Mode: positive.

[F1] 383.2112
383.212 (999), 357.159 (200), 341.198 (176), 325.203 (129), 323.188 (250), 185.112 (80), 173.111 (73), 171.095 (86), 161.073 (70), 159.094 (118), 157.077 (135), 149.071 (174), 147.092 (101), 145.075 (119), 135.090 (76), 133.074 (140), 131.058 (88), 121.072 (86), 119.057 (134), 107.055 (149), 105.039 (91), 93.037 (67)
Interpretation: Formula: undetermined. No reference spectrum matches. It comes off at 312 s.

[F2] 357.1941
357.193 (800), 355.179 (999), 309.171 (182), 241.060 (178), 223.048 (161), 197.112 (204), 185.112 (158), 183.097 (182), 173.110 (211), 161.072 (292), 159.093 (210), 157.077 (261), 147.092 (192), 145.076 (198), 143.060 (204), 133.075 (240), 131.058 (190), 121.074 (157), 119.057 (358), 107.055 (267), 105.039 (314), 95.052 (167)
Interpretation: Formula: undetermined. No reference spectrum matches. It comes off at 294 s.

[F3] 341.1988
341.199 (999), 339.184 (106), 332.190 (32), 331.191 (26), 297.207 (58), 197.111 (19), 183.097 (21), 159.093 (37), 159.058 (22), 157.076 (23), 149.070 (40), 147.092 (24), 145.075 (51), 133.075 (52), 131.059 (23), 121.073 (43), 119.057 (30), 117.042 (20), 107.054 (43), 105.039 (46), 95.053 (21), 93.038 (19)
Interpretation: Formula: undetermined. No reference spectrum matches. It comes off at 280 s.

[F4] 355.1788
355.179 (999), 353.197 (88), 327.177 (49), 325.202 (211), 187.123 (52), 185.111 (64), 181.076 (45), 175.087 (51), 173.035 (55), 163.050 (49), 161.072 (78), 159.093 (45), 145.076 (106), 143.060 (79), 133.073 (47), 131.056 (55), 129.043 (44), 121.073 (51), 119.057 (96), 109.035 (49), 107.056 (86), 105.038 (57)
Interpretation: Formula: undetermined. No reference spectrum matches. It comes off at 298 s.

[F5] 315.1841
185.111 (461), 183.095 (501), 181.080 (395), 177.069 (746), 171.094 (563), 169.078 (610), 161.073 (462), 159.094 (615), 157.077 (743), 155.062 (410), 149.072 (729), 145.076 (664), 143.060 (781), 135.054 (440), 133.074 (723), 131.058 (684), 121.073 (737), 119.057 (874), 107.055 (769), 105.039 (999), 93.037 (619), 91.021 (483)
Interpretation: Formula: undetermined. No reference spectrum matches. It comes off at 324 s.

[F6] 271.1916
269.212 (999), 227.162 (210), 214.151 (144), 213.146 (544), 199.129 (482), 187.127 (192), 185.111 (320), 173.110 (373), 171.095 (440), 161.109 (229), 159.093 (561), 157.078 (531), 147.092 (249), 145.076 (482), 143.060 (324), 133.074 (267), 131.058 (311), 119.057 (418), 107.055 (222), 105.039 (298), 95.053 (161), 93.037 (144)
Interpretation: Formula: undetermined. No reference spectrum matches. It comes off at 317 s.

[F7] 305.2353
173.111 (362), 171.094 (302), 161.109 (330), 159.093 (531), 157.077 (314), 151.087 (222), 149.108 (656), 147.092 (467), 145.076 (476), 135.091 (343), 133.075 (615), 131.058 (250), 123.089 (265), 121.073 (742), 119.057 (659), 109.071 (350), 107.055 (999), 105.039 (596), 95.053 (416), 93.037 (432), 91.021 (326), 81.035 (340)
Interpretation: Fragments with one fitting formula: 151.087 C8H11N2O+, 149.108 C9H13N2+. Formula: undetermined. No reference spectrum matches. It comes off at 319 s.

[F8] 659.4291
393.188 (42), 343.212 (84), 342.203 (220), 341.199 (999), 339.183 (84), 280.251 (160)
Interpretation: Tentative composition C40H60NaO6+. Another ion of the same compound would help confirm this. It comes off at 281 s.

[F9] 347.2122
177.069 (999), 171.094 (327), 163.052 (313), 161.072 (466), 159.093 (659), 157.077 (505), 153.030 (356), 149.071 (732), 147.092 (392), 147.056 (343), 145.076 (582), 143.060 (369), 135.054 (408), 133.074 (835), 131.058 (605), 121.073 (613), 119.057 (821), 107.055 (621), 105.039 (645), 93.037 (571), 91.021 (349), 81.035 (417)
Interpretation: Formula: undetermined. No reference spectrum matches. It comes off at 313 s.

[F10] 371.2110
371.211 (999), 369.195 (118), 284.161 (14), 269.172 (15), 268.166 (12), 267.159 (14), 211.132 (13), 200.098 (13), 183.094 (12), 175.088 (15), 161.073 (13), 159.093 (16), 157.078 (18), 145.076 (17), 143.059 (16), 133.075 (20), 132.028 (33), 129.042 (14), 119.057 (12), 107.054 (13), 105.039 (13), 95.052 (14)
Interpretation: Formula: undetermined. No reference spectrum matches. It comes off at 270 s.

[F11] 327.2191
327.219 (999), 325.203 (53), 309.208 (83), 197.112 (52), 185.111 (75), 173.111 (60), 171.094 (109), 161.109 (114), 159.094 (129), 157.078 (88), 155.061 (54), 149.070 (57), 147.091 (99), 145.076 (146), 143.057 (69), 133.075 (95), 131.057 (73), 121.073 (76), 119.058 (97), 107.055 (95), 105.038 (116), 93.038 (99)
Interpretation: Precursor loses H2O to 309.208. Formula: undetermined. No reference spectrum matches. It comes off at 321 s.

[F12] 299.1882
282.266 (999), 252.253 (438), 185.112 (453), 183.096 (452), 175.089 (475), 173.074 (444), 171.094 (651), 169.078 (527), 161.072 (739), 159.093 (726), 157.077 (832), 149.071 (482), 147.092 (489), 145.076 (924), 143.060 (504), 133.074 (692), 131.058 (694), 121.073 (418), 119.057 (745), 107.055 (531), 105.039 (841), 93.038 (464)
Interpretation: Formula: undetermined. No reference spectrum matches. It comes off at 299 s.

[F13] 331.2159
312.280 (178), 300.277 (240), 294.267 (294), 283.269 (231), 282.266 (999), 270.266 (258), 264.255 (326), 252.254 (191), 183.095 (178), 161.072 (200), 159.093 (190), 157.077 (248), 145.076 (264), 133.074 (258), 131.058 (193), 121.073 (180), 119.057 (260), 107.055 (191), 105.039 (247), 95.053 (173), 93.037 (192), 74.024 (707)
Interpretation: Fragments with one fitting formula: 74.024 C2H4NO2+. Formula: undetermined. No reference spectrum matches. It comes off at 309 s.

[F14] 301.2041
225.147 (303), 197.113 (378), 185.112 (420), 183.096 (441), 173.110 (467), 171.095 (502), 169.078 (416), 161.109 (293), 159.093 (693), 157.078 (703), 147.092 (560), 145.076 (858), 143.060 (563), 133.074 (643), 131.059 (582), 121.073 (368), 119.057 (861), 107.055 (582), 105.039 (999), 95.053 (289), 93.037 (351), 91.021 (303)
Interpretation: Formula: undetermined. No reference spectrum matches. It comes off at 322 s.

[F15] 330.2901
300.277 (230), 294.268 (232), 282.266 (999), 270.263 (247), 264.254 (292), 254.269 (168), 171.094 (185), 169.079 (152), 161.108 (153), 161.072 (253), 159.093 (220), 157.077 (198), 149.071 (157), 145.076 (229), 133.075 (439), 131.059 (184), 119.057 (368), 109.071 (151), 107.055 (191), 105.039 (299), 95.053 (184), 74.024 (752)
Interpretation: Precursor loses 2 H2O to 294.268. Fragments with one fitting formula: 74.024 C2H4NO2+. Formula: undetermined. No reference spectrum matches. It comes off at 310 s.

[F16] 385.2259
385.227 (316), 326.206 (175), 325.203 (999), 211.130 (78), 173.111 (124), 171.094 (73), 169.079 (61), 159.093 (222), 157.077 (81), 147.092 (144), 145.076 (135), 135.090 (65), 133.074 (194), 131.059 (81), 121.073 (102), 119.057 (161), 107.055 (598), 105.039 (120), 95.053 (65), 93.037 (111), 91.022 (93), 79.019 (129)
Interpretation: Precursor loses C2H4O2 to 325.203. Formula: undetermined. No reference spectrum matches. It comes off at 286 s.

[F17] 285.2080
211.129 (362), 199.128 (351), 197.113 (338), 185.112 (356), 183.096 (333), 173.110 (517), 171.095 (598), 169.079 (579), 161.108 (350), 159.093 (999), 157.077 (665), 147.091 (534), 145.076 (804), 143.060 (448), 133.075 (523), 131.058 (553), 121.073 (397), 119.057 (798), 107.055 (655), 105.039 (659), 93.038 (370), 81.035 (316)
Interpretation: Fragments with one fitting formula: 161.108 C10H13N2+. Formula: undetermined. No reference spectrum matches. It comes off at 284 s.

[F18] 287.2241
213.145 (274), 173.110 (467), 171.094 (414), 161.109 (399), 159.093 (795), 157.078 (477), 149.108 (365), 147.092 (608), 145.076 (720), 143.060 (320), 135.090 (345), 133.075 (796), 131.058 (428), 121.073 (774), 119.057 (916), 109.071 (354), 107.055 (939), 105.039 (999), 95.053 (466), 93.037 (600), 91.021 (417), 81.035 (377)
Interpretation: Fragments with one fitting formula: 149.108 C9H13N2+. Formula: undetermined. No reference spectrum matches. It comes off at 322 s.

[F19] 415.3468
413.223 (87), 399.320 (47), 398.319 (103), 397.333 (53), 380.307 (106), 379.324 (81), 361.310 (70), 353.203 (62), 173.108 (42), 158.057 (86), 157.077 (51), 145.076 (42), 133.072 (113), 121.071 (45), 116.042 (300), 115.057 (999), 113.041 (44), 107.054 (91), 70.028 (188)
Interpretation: Precursor loses NH3 to 398.319. Fragments with one fitting formula: 70.028 C3H4NO+. Formula: undetermined. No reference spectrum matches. It comes off at 314 s.

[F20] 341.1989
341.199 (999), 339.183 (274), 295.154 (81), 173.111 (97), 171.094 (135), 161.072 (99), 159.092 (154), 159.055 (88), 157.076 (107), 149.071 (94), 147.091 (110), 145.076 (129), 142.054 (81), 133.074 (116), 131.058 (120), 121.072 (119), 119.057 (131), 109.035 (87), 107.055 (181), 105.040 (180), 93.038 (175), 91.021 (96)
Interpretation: Formula: undetermined. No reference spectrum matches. It comes off at 322 s.

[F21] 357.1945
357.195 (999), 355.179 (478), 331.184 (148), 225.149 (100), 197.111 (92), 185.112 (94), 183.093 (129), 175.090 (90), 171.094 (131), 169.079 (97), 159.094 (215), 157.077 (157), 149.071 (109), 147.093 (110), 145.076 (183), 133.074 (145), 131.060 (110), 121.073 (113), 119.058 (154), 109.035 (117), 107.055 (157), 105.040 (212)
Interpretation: Formula: undetermined. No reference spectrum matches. It comes off at 274 s.

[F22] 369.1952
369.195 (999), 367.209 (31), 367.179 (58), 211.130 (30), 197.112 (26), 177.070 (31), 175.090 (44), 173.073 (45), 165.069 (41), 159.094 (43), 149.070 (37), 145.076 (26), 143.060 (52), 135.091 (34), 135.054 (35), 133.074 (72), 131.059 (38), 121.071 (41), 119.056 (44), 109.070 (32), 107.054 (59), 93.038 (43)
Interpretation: Formula: undetermined. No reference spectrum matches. It comes off at 285 s.

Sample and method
Organism or sample type: Sarcophyton glaucum
MS platform: maXis
Preparation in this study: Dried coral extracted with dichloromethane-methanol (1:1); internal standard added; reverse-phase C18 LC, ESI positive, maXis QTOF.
Genotype: clade D
Extract: dichloromethane-methanol (1:1)
Latitude and longitude as deposited: 7.27 N, 134.53 E
Material: soft coral tissue, dried
Method: C18 reverse phase, ESI positive, maXis
Title: Sarcophyton coral samples from Palau
